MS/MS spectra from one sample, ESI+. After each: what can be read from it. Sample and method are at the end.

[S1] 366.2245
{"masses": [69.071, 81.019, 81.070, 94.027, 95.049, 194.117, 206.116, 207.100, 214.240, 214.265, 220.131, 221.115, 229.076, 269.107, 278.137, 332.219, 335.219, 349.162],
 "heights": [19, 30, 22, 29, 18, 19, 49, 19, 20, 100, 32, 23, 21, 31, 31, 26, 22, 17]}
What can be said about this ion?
Ion formula probably C18H33NNaO5+. This ion alone may not settle the call. Estimated probability 0.75. Elutes at 6.2 min. Energy setting: 40.
Annotated peaks: 69.071 C5H9+ | 81.019 CH5O4+ | 81.070 C6H9+ | 94.027 C3H5NNaO+ | 95.049 C6H7O+ | 206.116 C10H17NNaO2+ | 207.100 C10H16NaO3+ | 220.131 C11H19NNaO2+ | 221.115 C11H18NaO3+ | 278.137 C13H21NNaO4+ (loss of C5H12O)

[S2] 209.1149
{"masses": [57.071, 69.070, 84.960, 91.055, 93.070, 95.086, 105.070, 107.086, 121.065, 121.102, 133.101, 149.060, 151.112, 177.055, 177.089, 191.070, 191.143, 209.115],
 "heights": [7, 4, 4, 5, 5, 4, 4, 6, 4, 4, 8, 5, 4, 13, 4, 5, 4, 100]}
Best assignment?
C10H18NaO3+; most likely C10H18O3 as [M+Na]+. No structure assigned. Estimated probability 0.75. Elutes at 6.2 min. Energy setting: 40.
Annotated peaks: 57.071 C4H9+ | 69.070 C5H9+ | 91.055 C7H7+ | 93.070 C7H9+ | 95.086 C7H11+ | 105.070 C8H9+ | 107.086 C8H11+ | 121.065 C8H9O+ (loss of C2H9NaO2) | 121.102 C9H13+ (loss of CH5NaO3) | 133.101 C10H13+ (loss of H5NaO3) | 151.112 C10H15O+ (loss of H3NaO2) | 177.089 C9H14NaO2+ (loss of CH4O) | 209.115 C10H18NaO3+ (precursor)

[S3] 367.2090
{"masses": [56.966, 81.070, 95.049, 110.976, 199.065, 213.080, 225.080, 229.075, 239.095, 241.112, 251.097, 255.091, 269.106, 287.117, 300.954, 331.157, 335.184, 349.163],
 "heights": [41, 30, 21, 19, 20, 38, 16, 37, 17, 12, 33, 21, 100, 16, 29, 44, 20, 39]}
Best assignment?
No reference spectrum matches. No confident formula. Fragments with one fitting formula: 95.049 C6H7O+, 81.070 C6H9+. The spectrum may be mixed. Elutes at 6.2 min. Energy setting: 40.

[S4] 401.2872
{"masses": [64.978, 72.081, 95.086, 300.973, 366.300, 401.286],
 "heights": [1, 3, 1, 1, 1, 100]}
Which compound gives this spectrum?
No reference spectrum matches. No confident formula. Fragments with one fitting formula: 95.086 C7H11+, 72.081 C4H10N+. Elutes at 6.2 min. Energy setting: 40.

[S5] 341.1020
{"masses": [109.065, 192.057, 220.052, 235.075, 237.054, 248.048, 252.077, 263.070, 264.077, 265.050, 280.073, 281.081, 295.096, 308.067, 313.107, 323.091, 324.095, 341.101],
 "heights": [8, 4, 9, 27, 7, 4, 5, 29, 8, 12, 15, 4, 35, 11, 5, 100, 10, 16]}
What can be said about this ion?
C19H17O6+; most likely C19H16O6 as [M+H]+. No structure assigned. Estimated probability 0.84. The spectrum may be mixed. Elutes at 6.2 min. Energy setting: 40.
Chance of each structure for C19H16O6 [M+H]+: COc1cc(-c2c(O)c(C=O)cc3ccc(O)c(OC)c23)ccc1O: 7% | COc1cc(-c2cc3cc(C=CC(=O)O)cc(OC)c3o2)ccc1O: 5% | COc1ccc(-c2cc3cc(C=CC(=O)O)cc(OC)c3o2)cc1O: 3% | none of these: 85%
Annotated peaks: 109.065 C7H9O+ | 235.075 C16H11O2+ | 237.054 C15H9O3+ | 263.070 C17H11O3+ (loss of C2H6O3) | 265.050 C16H9O4+ (loss of C3H8O2) | 280.073 C17H12O4+• | 281.081 C17H13O4+ (loss of C2H4O2) | 295.096 C18H15O4+ (loss of CH2O2) | 308.067 C18H12O5+• | 313.107 C18H17O5+ (loss of CO) | 323.091 C19H15O5+ (loss of H2O) | 341.101 C19H17O6+ (precursor)

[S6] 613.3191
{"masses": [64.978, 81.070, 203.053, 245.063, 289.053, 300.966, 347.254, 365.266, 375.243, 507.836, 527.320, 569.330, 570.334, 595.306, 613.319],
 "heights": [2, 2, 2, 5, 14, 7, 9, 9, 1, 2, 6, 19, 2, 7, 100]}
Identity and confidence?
C29H50NaO12+; most likely C29H50O12 as [M+Na]+. No structure assigned. Estimated probability 0.79. Elutes at 6.2 min. Energy setting: 40.
Annotated peaks: 81.070 C6H9+ | 203.053 C6H12NaO6+ | 245.063 C8H14NaO7+ | 289.053 C9H14NaO9+ | 365.266 C20H38NaO4+ | 527.320 C26H48NaO9+ (loss of C3H2O3) | 569.330 C28H50NaO10+ (loss of CO2) | 613.319 C29H50NaO12+ (precursor)

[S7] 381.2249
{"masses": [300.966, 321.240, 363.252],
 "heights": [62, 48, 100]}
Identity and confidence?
Ion formula probably C21H33O6+. This ion alone may not settle the call. The spectrum may be mixed. Elutes at 6.2 min. Energy setting: 40.

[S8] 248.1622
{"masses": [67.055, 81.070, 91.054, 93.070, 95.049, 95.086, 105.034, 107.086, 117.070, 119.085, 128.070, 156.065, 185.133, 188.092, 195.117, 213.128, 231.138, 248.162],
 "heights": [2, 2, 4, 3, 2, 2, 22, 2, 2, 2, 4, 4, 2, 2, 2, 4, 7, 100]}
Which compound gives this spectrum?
Ion formula probably C13H23NNaO2+. This ion alone may not settle the call. Estimated probability 0.86. Elutes at 6.2 min. Energy setting: 40.
Annotated peaks: 67.055 C5H7+ | 81.070 C6H9+ | 91.054 C7H7+ | 93.070 C7H9+ | 95.049 C6H7O+ | 95.086 C7H11+ | 105.034 C7H5O+ | 107.086 C8H11+ | 117.070 C9H9+ | 128.070 C6H10NO2+ | 248.162 C13H23NNaO2+ (precursor)

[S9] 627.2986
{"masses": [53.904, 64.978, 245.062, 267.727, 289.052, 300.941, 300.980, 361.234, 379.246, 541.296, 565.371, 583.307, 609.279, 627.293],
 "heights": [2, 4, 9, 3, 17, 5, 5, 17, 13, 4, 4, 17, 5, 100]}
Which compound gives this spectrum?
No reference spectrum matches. No confident formula. Elutes at 6.2 min. Energy setting: 40.

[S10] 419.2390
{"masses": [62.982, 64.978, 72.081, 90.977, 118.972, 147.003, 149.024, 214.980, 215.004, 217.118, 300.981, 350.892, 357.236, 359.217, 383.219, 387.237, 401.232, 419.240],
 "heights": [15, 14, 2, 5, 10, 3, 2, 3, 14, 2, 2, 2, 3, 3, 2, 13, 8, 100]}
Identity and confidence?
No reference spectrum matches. No confident formula. Fragments with one fitting formula: 72.081 C4H10N+. The spectrum may be mixed. Elutes at 6.2 min. Energy setting: 40.

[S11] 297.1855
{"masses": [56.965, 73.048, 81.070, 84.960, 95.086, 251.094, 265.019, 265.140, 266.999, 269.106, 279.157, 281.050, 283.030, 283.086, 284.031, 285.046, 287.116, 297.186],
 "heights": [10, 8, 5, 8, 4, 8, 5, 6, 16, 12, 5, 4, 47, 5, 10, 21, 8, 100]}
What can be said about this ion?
Ion formula probably C20H25O2+. The call may need more than this one scan. The spectrum may be mixed. Elutes at 6.2 min. Energy setting: 40.

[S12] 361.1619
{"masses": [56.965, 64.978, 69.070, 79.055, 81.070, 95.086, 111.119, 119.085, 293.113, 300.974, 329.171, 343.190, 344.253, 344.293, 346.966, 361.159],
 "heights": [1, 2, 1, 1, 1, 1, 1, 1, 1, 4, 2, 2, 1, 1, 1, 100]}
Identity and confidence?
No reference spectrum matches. No confident formula. Fragments with one fitting formula: 119.085 C9H11+, 95.086 C7H11+, 81.070 C6H9+, 79.055 C6H7+, 69.070 C5H9+. The spectrum may be mixed. Elutes at 6.2 min. Energy setting: 40.

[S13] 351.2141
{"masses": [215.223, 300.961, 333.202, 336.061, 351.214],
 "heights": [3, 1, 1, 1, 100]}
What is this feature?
Ion formula probably C18H32NaO5+. A better scan would help confirm this. Elutes at 6.2 min. Energy setting: 40.

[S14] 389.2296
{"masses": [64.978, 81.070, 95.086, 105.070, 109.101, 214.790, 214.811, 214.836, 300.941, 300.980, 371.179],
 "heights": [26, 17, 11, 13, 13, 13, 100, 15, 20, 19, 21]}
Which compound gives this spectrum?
Ion formula C21H34NaO5+; adduct and structure open. This ion alone may not settle the call. The spectrum may be mixed. Elutes at 6.2 min. Energy setting: 40.

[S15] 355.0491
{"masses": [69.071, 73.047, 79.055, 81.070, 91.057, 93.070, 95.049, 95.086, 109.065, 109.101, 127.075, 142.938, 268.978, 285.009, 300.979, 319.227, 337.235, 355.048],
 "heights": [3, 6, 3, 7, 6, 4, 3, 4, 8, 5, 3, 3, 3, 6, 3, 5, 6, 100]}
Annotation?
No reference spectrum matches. No confident formula. Fragments with one fitting formula: 109.101 C8H13+, 95.086 C7H11+, 93.070 C7H9+, 81.070 C6H9+, 79.055 C6H7+, 69.071 C5H9+. The spectrum may be mixed. Elutes at 6.2 min. Energy setting: 40.

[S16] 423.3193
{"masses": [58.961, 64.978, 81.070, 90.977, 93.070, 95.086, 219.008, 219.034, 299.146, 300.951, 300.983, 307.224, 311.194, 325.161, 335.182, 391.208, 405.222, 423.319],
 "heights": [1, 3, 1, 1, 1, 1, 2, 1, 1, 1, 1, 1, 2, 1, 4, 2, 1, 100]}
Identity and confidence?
Ion formula C22H44N2NaO4+; adduct and structure open. This ion alone may not settle the call. The spectrum may be mixed. Elutes at 6.2 min. Energy setting: 40.

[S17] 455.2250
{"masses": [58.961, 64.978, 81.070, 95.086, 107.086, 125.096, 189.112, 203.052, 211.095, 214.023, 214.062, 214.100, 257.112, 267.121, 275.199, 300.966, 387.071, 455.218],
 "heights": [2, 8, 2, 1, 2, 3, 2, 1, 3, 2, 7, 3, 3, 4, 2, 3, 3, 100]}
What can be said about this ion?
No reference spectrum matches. No confident formula. Fragments with one fitting formula: 107.086 C8H11+, 95.086 C7H11+, 81.070 C6H9+. The spectrum may be mixed. Elutes at 6.2 min. Energy setting: 40.

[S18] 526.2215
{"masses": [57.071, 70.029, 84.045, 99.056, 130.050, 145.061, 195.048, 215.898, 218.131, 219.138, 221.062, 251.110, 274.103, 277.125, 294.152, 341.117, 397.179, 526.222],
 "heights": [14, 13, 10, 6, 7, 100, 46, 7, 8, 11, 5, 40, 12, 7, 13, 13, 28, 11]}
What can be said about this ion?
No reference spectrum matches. No confident formula. Neutral losses: C5H7NO3 to 397.179. Fragments with one fitting formula: 145.061 C5H9N2O3+, 130.050 C5H8NO3+, 99.056 C4H7N2O+, 84.045 C4H6NO+, 70.029 C3H4NO+, 57.071 C4H9+. Elutes at 6.2 min. Energy setting: 40.

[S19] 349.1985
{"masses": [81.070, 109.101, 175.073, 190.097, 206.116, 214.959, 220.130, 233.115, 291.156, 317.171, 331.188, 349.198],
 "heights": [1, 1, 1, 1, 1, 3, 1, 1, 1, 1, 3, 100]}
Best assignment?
Ion formula probably C18H30NaO5+. A better scan would help confirm this. Estimated probability 0.76. Elutes at 6.2 min. Energy setting: 40.
Annotated peaks: 81.070 C6H9+ | 109.101 C8H13+ | 175.073 C9H12NaO2+ | 233.115 C12H18NaO3+ | 291.156 C15H24NaO4+ (loss of C3H6O) | 331.188 C18H28NaO4+ (loss of H2O) | 349.198 C18H30NaO5+ (precursor)

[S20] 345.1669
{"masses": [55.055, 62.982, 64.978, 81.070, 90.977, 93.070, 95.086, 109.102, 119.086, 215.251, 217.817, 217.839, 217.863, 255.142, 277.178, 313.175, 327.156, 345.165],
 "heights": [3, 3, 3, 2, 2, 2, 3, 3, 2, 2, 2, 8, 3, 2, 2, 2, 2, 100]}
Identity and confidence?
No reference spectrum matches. No confident formula. Fragments with one fitting formula: 119.086 C9H11+, 109.102 C8H13+, 95.086 C7H11+, 93.070 C7H9+, 81.070 C6H9+, 55.055 C4H7+. Elutes at 6.2 min. Energy setting: 40.

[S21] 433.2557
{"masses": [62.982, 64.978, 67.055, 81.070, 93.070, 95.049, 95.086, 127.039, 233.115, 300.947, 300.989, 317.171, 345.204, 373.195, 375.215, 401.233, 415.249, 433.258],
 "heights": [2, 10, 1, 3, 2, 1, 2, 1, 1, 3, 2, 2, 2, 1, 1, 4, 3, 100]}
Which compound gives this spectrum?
Ion formula probably C23H38NaO6+. A better scan would help confirm this. The spectrum may be mixed. Elutes at 6.2 min. Energy setting: 40.

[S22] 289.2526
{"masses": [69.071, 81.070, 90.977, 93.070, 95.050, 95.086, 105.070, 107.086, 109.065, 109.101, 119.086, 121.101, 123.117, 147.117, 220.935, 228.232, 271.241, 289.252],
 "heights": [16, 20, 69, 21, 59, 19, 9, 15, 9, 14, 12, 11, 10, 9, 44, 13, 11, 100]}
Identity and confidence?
Ion formula C20H33O+; adduct and structure open. Estimated probability 1.00. The spectrum may be mixed. Elutes at 6.2 min. Energy setting: 40.
Annotated peaks: 69.071 C5H9+ | 81.070 C6H9+ | 93.070 C7H9+ | 95.050 C6H7O+ | 95.086 C7H11+ | 105.070 C8H9+ | 107.086 C8H11+ | 109.065 C7H9O+ | 109.101 C8H13+ | 119.086 C9H11+ | 121.101 C9H13+ | 123.117 C9H15+ | 147.117 C11H15+ | 289.252 C20H33O+ (precursor)

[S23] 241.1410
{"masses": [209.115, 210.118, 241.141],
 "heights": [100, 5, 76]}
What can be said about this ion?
C11H22NaO4+; most likely C11H22O4 as [M+Na]+. No structure assigned. A better scan would help confirm this. Estimated probability 0.72. Elutes at 6.2 min. Energy setting: 40.
Annotated peaks: 209.115 C10H18NaO3+ (loss of CH4O) | 241.141 C11H22NaO4+ (precursor)

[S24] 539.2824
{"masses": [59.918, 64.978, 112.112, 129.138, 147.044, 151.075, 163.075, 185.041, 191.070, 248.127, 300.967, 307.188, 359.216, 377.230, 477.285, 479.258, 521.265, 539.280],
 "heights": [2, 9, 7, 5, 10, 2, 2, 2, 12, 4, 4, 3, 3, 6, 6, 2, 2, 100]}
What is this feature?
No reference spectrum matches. No confident formula. Neutral losses: C6H10O5 to 377.230. Fragments with one fitting formula: 129.138 C7H17N2+, 112.112 C7H14N+. Elutes at 6.2 min. Energy setting: 40.

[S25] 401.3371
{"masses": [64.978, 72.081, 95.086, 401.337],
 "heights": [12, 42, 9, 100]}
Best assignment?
C22H45N2O4+; most likely C22H44N2O4 as [M+H]+. No structure assigned. A better scan would help confirm this. Estimated probability 0.90. The spectrum may be mixed. Elutes at 6.2 min. Energy setting: 40.
Annotated peaks: 72.081 C4H10N+ | 95.086 C7H11+ | 401.337 C22H45N2O4+ (precursor)

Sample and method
Species: Triticum aestivum
Mass spectrometer: Thermo Q Exactive HF-X Orbitrap
This injection: method: positive polarity, C18; strain: Zhengmai 7698; extract: 80% methanol; material: grain; chromatography: Reversed phase; Thermo Hypersil GOLD C18 (100 x 2.1mm, 1.9um); cultivar: ZM7698
Data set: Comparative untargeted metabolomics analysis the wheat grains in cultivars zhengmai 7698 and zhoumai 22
